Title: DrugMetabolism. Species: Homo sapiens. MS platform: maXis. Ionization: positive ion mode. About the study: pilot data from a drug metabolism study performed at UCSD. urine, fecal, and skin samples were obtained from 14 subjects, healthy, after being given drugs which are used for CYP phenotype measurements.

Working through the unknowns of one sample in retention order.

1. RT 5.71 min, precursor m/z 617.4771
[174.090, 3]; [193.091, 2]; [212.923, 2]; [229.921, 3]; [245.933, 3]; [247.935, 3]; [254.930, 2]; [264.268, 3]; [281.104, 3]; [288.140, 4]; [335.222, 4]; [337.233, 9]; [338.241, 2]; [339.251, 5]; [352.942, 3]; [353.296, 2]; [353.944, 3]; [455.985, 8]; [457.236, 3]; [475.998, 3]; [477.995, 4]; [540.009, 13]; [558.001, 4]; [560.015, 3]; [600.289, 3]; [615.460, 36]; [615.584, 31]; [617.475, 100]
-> Ion formula probably C36H66NaO6+. A better scan would help confirm this.

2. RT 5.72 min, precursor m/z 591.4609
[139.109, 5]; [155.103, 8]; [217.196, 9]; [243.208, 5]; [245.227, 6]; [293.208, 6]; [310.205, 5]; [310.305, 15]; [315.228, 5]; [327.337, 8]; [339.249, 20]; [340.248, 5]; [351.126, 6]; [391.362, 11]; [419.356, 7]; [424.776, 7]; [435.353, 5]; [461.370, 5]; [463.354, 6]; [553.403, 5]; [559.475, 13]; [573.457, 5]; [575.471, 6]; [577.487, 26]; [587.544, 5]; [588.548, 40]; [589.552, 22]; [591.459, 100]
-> Ion formula probably C36H63O6+. A better scan would help confirm this.

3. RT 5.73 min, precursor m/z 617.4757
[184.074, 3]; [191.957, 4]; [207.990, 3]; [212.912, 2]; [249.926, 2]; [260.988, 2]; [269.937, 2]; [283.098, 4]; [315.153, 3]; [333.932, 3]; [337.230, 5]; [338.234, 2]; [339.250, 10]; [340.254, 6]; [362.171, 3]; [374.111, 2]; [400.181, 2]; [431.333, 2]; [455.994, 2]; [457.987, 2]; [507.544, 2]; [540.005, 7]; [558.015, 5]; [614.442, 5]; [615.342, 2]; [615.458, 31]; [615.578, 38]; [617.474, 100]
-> Ion formula probably C36H66NaO6+. A better scan would help confirm this.

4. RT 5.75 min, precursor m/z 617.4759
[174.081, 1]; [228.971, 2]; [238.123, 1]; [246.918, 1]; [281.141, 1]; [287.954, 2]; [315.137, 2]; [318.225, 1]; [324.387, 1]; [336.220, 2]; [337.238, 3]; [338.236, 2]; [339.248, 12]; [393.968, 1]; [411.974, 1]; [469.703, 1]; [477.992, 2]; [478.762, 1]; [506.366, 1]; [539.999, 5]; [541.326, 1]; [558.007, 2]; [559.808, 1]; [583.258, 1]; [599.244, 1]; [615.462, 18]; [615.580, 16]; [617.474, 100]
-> Ion formula probably C36H66NaO6+. A better scan would help confirm this.

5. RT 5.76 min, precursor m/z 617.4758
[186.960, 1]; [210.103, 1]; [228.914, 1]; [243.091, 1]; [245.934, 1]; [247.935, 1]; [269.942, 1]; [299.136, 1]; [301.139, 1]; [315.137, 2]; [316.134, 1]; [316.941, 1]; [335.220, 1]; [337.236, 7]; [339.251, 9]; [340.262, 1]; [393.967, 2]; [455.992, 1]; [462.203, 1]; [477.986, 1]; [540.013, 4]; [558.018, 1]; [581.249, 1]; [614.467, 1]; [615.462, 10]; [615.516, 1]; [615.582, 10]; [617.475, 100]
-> Ion formula probably C36H66NaO6+. A better scan would help confirm this.

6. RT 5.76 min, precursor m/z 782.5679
[86.096, 2]; [146.981, 20] C2H5NaO4P+; [184.073, 63]; [185.076, 3]; [575.498, 2]; [577.518, 9]; [578.517, 3]; [597.482, 5]; [599.503, 23]; [600.507, 10]; [601.510, 2]; [721.478, 8]; [722.479, 3]; [723.493, 26] C39H73NaO8P+; [724.495, 10]; [725.498, 3]; [780.552, 21]; [782.568, 100] C42H82NNaO8P+ (precursor)
-> Ion formula probably C42H82NNaO8P+. Class: Glycerophospholipids. Confidence 0.86.

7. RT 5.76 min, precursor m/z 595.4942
[139.111, 47] C9H15O+; [139.153, 11]; [147.116, 12] C11H15+; [169.125, 22]; [209.153, 14] C13H21O2+; [245.234, 10]; [279.233, 51] C18H31O2+; [311.313, 18]; [312.218, 10]; [340.254, 15]; [375.357, 16] C26H47O+; [391.359, 53] C26H47O2+; [392.365, 12]; [403.350, 29]; [405.383, 14]; [435.345, 36] C27H47O4+; [436.349, 26]; [541.462, 13] C36H61O3+; [559.475, 49] C36H63O4+; [560.479, 31]; [561.483, 26]; [575.460, 10]; [577.412, 14]; [577.484, 100] C36H65O5+; [578.493, 19]; [579.498, 19]; [592.465, 69]; [593.471, 41]
-> Ion formula probably C36H67O6+. Confidence 0.60.

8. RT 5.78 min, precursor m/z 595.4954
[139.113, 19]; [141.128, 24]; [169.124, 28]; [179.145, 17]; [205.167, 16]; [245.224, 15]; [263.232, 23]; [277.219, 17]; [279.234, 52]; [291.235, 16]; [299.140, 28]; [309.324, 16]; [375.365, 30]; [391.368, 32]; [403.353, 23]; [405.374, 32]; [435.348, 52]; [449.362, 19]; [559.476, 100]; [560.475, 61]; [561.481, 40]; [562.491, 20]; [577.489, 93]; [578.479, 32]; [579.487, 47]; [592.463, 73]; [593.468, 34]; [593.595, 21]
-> Ion formula probably C36H67O6+.

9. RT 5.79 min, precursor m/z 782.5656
[146.981, 11]; [184.073, 69]; [185.074, 4]; [577.519, 6] C37H69O4+; [599.502, 10] C39H67O4+; [600.505, 3]; [721.472, 2]; [723.495, 14] C41H72O8P+; [724.497, 7]; [780.554, 15]; [782.568, 100] C44H81NO8P+ (precursor)
-> Ion formula probably C44H81NO8P+. Class: Glycerophospholipids. Confidence 0.70.

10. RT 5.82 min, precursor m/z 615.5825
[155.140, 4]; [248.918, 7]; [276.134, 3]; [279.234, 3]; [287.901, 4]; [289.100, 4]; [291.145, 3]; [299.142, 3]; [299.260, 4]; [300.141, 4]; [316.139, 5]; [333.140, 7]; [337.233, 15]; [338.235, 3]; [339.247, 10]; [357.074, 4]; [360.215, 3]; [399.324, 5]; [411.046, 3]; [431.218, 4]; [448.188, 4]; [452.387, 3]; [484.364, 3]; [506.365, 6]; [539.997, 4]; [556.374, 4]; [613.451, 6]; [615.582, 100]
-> Ion formula probably C38H76N2NaO2+. This ion alone may not settle the call.

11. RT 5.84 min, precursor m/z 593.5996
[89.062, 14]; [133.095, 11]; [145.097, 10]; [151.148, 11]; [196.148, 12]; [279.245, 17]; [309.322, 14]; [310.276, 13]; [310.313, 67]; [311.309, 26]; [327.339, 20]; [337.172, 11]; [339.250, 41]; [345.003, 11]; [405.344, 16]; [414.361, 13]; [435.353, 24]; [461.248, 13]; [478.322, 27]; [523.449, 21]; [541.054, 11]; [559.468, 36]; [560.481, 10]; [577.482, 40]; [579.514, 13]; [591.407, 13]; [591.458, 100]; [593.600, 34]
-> Ion formula probably C38H77N2O2+. A better scan would help confirm this. Some main peaks are unassigned, so the spectrum may be mixed.

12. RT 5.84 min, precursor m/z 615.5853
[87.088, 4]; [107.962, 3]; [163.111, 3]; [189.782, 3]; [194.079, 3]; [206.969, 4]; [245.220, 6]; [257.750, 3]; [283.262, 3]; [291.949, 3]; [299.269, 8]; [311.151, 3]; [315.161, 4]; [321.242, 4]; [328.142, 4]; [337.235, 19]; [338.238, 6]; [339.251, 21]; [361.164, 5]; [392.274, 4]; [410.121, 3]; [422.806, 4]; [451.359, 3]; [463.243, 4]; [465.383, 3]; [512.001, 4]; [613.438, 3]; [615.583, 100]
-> Ion formula probably C38H76N2NaO2+. This ion alone may not settle the call.

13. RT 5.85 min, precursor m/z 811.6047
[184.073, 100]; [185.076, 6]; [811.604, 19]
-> Probably PC 38:4, C46H84NO8P, as [M+H]+. The selected precursor is its M+1 isotope peak. Confidence 0.84.

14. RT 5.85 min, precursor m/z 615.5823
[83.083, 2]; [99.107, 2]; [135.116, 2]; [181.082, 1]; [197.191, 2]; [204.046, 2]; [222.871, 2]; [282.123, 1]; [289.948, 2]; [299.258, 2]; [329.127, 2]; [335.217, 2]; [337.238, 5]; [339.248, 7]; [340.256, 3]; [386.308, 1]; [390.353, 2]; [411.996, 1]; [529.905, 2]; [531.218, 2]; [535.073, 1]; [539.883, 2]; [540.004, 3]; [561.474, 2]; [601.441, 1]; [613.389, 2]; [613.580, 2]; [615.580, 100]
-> Ion formula probably C38H76N2NaO2+. This ion alone may not settle the call.

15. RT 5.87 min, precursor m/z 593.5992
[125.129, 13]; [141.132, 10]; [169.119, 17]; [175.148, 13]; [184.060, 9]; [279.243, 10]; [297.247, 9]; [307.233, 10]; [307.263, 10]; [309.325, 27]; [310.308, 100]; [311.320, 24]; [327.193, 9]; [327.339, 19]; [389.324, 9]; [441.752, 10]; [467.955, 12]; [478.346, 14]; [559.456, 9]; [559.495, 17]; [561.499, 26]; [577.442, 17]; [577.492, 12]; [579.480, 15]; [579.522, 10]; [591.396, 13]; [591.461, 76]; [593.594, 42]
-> Ion formula probably C38H77N2O2+.
